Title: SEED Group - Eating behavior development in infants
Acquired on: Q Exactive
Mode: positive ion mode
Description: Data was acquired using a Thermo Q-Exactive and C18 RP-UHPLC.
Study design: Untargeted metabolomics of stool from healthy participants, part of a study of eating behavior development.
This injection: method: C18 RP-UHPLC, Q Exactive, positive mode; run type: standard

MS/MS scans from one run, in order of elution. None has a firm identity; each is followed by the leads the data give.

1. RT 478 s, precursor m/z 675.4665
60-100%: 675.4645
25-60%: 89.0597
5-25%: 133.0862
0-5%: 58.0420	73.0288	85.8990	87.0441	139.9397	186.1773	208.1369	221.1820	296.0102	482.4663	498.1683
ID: Ion formula probably C34H68NaO11+. Another ion of the same compound would help confirm this. Confidence 0.73.
Fragment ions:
  73.0288 C3H5O2+
  87.0441 C4H7O2+
  89.0597 C4H9O2+
  133.0862 C6H13O3+
  675.4645 C34H68NaO11+ precursor

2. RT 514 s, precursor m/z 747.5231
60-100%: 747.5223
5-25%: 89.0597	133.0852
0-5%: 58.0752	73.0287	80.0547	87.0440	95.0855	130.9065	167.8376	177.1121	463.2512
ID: Tentatively CCCCCCCCCCCCCCCCCC(=O)OCCOCCOCCOCCOCCOCCOCCOCCOCCOCCO or a related isomer (C38H76O12, [M+Na]+). Another ion of the same compound would help confirm this. Confidence 0.52.
Fragment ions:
  73.0287 C3H5O2+
  87.0440 C4H7O2+
  89.0597 C4H9O2+
  95.0855 C7H11+
  133.0852 C6H13O3+
  177.1121 C8H17O4+
  463.2512 C20H40NaO10+
  747.5223 C38H76NaO12+ precursor

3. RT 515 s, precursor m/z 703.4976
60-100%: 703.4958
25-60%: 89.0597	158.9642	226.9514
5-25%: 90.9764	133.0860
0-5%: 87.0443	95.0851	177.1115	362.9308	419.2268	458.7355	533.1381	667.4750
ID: Composition C36H72NaO11+; not identified further. Another ion of the same compound would help confirm this.

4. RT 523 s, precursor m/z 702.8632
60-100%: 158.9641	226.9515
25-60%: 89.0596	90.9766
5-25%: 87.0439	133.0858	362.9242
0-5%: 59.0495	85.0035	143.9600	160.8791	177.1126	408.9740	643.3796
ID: No annotation.

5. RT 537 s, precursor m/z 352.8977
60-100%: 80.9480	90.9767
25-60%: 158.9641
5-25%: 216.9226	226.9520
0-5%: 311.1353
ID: Likely inorganic or metal-containing ion. Confidence 0.80.

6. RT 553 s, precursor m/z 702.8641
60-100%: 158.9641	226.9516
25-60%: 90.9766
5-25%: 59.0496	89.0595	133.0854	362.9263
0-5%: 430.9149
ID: No confident match or formula.
